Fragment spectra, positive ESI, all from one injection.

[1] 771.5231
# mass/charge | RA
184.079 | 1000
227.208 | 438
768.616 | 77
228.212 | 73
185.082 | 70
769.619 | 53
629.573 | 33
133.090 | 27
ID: Ion formula probably C42H76O10P+. This ion alone may not settle the call. Much of the strong signal is not assigned to this ion. tR 570 s.

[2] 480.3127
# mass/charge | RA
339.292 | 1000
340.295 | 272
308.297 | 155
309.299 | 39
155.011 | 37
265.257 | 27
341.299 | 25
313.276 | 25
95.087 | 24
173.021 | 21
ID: A weak lead: LPE 18:1, C23H46NO7P, [M+H]+. Confidence 0.62. tR 428 s.
Annotated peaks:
- m/z 308.297 C20H38NO+
- m/z 339.292 C21H39O3+

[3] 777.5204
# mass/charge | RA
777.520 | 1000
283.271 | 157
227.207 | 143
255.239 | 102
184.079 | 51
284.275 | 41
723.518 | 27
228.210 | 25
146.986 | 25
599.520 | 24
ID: Ion formula probably C43H74N2O8P+. This ion alone may not settle the call. tR 632 s.

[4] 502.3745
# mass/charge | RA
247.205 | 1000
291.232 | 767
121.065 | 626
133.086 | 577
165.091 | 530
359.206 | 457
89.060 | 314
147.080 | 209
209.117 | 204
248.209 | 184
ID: [M+NH4]+ of C27H48O7; a weak lead is CCCCCCCCCc1ccc(OCCOCCOCCOCCOCCOCCO)cc1 or something close to it. Class: Benzene and substituted derivatives. Confidence 0.51. tR 460 s.
Annotated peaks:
- m/z 121.065 C8H9O+
- m/z 147.080 C10H11O+
- m/z 165.091 C10H13O2+
- m/z 209.117 C12H17O3+
- m/z 247.205 C17H27O+
- m/z 359.206 C18H31O7+
Chance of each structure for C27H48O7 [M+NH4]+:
- CCCCCCCCCc1ccc(OCCOCCOCCOCCOCCOCCO)cc1: 37%
- CCCCCCC(C)(C)c1ccc(OCCOCCOCCOCCOCCOCCO)cc1: 29%
- CCC(C)CCC(CC)c1ccc(OCCOCCOCCOCCOCCOCCO)cc1: 4%
- something else: 30%

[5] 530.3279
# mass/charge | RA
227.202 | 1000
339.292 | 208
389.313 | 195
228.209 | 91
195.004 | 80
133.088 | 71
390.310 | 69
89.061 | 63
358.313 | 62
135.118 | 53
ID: Ion formula C27H49NO7P+; adduct and structure open. Class: Glycerophospholipids. This scan alone may not settle the call. Confidence 0.95. tR 437 s.
Annotated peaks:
- m/z 135.118 C10H15+
- m/z 195.004 C5H8O6P+
- m/z 227.202 C14H27O2+
- m/z 339.292 C21H39O3+
- m/z 358.313 C24H40NO+

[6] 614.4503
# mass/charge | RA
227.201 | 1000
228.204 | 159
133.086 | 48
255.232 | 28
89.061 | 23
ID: [M+NH4]+ of C30H60O11; probably CCCCCCCCCCCC(=O)OCCOCCOCCOCCOCCOCCOCCOCCOCCO or a near isomer. Class: Fatty Acyls. Confidence 0.70. tR 450 s.
Annotated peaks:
- m/z 227.201 C14H27O2+
Chance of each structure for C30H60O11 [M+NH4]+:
- CCCCCCCCCCCC(=O)OCCOCCOCCOCCOCCOCCOCCOCCOCCO: 70%
- something else: 30%

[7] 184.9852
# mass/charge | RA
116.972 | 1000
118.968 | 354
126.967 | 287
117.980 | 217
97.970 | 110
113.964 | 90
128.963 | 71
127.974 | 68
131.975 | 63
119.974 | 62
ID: Likely inorganic or metal-containing ion. Confidence 0.80. tR 795 s.

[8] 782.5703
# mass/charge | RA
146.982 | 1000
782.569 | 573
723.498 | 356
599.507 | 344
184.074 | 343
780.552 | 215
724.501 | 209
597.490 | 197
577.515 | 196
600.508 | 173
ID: Probably PC 34:1, C42H82NO8P, as [M+Na]+. Confidence 0.86. tR 778 s.
Annotated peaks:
- m/z 146.982 C2H5NaO4P+
- m/z 723.498 C39H73NaO8P+
- m/z 782.569 C42H82NNaO8P+ precursor

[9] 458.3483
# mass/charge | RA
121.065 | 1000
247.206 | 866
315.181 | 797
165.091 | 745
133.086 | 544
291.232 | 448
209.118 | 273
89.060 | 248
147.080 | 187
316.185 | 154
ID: Ion formula probably C25H48NO6+. This ion alone may not settle the call. Confidence 0.79. tR 457 s.
Annotated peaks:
- m/z 121.065 C8H9O+
- m/z 147.080 C10H11O+
- m/z 165.091 C10H13O2+
- m/z 209.118 C12H17O3+
- m/z 247.206 C17H27O+
- m/z 315.181 C16H27O6+

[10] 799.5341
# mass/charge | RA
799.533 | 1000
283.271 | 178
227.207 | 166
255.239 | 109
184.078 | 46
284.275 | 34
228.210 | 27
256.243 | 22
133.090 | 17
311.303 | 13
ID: Ion formula probably C45H77NaO8P+. This ion alone may not settle the call. tR 630 s.

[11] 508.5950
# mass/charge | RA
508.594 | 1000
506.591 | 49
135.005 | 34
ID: Likely inorganic or metal-containing ion. This scan alone may not settle the call. Confidence 0.61. tR 703 s.

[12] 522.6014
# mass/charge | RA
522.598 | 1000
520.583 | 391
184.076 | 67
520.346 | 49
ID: Ion formula probably C36H76N+. tR 779 s.

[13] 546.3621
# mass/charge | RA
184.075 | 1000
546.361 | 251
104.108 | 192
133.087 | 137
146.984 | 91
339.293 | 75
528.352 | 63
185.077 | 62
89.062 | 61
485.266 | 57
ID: Probably LPC 20:3, C28H52NO7P, as [M+H]+. Confidence 0.71. tR 425 s.
Annotated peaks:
- m/z 104.108 C5H14NO+
- m/z 146.984 C4H4O4P+
- m/z 339.293 C21H39O3+
- m/z 528.352 C28H51NO6P+
- m/z 546.361 C28H53NO7P+ precursor

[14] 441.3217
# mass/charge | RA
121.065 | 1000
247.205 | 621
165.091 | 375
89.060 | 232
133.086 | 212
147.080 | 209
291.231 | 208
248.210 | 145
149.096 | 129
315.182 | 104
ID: [M+H]+ of C25H44O6; a weak lead is CCCCCCCCCc1ccc(OCCOCCOCCOCCOCCO)cc1 or something close to it. This scan alone may not settle the call. Confidence 0.52. tR 463 s.
Annotated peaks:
- m/z 121.065 C8H9O+
- m/z 147.080 C10H11O+
- m/z 149.096 C10H13O+
- m/z 165.091 C10H13O2+
- m/z 247.205 C17H27O+
- m/z 291.231 C19H31O2+
- m/z 315.182 C16H27O6+
Chance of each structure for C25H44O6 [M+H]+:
- CCCCCCCCCc1ccc(OCCOCCOCCOCCOCCO)cc1: 19%
- CCCCCCC(C)(C)c1ccc(OCCOCCOCCOCCOCCO)cc1: 8%
- CCC(C)CCC(CC)c1ccc(OCCOCCOCCOCCOCCO)cc1: 3%
- something else: 70%

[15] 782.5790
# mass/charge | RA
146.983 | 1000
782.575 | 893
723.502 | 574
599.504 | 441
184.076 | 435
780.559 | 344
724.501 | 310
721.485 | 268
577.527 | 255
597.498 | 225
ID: Probably PC 34:1, C42H82NO8P, as [M+Na]+. Confidence 0.84. tR 757 s.
Annotated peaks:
- m/z 146.983 C2H5NaO4P+
- m/z 577.527 C37H69O4+
- m/z 723.502 C39H73NaO8P+
- m/z 782.575 C42H82NNaO8P+ precursor

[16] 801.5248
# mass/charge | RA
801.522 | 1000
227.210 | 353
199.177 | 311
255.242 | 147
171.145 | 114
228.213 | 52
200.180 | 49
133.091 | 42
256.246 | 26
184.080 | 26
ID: Ion formula probably C45H79KO7P+. This ion alone may not settle the call. tR 542 s.

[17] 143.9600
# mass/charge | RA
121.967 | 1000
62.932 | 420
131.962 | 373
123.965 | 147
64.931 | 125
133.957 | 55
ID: Likely inorganic or metal-containing ion. Confidence 0.80. tR 760 s.

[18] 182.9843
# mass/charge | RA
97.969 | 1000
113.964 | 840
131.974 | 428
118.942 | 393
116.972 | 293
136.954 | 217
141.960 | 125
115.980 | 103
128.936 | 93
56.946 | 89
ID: Likely inorganic or metal-containing ion. Confidence 0.80. tR 801 s.

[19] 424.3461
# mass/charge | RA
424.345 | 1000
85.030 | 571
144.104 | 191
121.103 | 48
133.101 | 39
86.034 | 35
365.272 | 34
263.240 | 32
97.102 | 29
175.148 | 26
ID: Ion formula C25H46NO4+; adduct and structure open. Class: Fatty Acyls. This scan alone may not settle the call. Confidence 0.94. tR 432 s.
Annotated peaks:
- m/z 85.030 C4H5O2+
- m/z 97.102 C7H13+
- m/z 121.103 C9H13+
- m/z 144.104 C7H14NO2+
- m/z 175.148 C13H19+
- m/z 263.240 C18H31O+
- m/z 365.272 C22H37O4+
- m/z 424.345 C25H46NO4+ precursor

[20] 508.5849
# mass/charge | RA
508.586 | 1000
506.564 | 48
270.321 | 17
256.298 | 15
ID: Ion C35H74N+, likely [M+H]+ of C35H73N; structure open. tR 765 s.

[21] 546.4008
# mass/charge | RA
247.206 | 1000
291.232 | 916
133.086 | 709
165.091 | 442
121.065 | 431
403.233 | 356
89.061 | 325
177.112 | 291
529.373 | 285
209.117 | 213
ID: [M+NH4]+ of C29H52O8; a weak lead is CCCCCCCCCc1ccc(OCCOCCOCCOCCOCCOCCOCCO)cc1 or something close to it. Confidence 0.51. tR 460 s.
Annotated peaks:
- m/z 121.065 C8H9O+
- m/z 165.091 C10H13O2+
- m/z 209.117 C12H17O3+
- m/z 247.206 C17H27O+
- m/z 291.232 C19H31O2+
- m/z 403.233 C20H35O8+
- m/z 529.373 C29H53O8+
Chance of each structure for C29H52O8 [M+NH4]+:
- CCCCCCCCCc1ccc(OCCOCCOCCOCCOCCOCCOCCO)cc1: 21%
- CCCCCCC(C)(C)c1ccc(OCCOCCOCCOCCOCCOCCOCCO)cc1: 17%
- something else: 62%

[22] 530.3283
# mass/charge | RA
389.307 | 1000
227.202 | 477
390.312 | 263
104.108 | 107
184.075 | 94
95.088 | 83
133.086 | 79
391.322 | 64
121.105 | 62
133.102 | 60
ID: Ion formula C27H49NO7P+; adduct and structure open. This scan alone may not settle the call. Confidence 0.96. tR 431 s.
Annotated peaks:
- m/z 104.108 C5H14NO+
- m/z 227.202 C14H27O2+
- m/z 389.307 C25H41O3+
- m/z 391.322 C25H43O3+

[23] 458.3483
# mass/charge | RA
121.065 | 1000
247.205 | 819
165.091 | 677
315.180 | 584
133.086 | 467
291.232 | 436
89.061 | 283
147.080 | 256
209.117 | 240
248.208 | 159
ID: Ion formula probably C25H48NO6+. This ion alone may not settle the call. Confidence 0.87. tR 462 s.
Annotated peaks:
- m/z 121.065 C8H9O+
- m/z 147.080 C10H11O+
- m/z 165.091 C10H13O2+
- m/z 209.117 C12H17O3+
- m/z 247.205 C17H27O+
- m/z 315.180 C16H27O6+

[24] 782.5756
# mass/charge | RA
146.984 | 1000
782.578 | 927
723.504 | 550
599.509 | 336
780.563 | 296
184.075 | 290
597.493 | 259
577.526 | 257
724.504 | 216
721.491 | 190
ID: Ion C42H82NNaO8P+, likely [M+Na]+ of C42H82NO8P; structure open. This scan alone may not settle the call. Confidence 0.70. tR 746 s.
Annotated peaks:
- m/z 723.504 C39H73NaO8P+
- m/z 782.578 C42H82NNaO8P+ precursor

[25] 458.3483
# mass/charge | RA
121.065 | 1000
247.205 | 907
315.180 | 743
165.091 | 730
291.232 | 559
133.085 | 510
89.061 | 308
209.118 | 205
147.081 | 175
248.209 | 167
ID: Ion formula probably C25H48NO6+. This ion alone may not settle the call. Confidence 0.82. tR 459 s.
Annotated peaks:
- m/z 121.065 C8H9O+
- m/z 147.081 C10H11O+
- m/z 165.091 C10H13O2+
- m/z 209.118 C12H17O3+
- m/z 247.205 C17H27O+
- m/z 315.180 C16H27O6+

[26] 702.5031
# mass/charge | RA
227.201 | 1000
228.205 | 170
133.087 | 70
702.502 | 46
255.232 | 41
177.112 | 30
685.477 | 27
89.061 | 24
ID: [M+NH4]+ of C34H68O13; probably CCCCCCCCCCCC(=O)OCCOCCOCCOCCOCCOCCOCCOCCOCCOCCOCCO or a near isomer. Confidence 0.76. tR 448 s.
Annotated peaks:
- m/z 227.201 C14H27O2+
- m/z 255.232 C16H31O2+
- m/z 702.502 C34H72NO13+ precursor
Chance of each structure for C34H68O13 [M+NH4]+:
- CCCCCCCCCCCC(=O)OCCOCCOCCOCCOCCOCCOCCOCCOCCOCCOCCO: 76%
- something else: 24%

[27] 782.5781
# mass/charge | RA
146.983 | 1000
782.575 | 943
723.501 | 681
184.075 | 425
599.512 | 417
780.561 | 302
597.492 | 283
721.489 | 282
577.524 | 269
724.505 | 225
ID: Probably PC 34:1, C42H82NO8P, as [M+Na]+. Confidence 0.82. tR 755 s.
Annotated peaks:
- m/z 146.983 C2H5NaO4P+
- m/z 723.501 C39H73NaO8P+
- m/z 782.575 C42H82NNaO8P+ precursor

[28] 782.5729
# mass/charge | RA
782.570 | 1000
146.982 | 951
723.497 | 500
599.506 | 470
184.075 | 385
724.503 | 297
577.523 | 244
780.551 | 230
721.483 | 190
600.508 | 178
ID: Probably PC 34:1, C42H82NO8P, as [M+Na]+. Confidence 0.86. tR 777 s.
Annotated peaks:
- m/z 146.982 C2H5NaO4P+
- m/z 723.497 C39H73NaO8P+
- m/z 782.570 C42H82NNaO8P+ precursor

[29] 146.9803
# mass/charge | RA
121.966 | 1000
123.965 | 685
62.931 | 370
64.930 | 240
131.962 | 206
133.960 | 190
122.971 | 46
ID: Likely inorganic or metal-containing ion. Confidence 0.80. tR 788 s.

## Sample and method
Source given for the study: food metagenome
Acquired on: maXis
Preparation in this study: Standard ethanol extraction; C18 reversed-phase UHPLC; Bruker maXis Impact Q-TOF, positive polarity data-dependent MS/MS.
Sample metadata: extract: ethanol; method: C18 RP-UHPLC, positive polarity, Bruker maXis Impact; material: pork product; treatment: cooked
Dataset: GFOP - Food - Plate5 meat
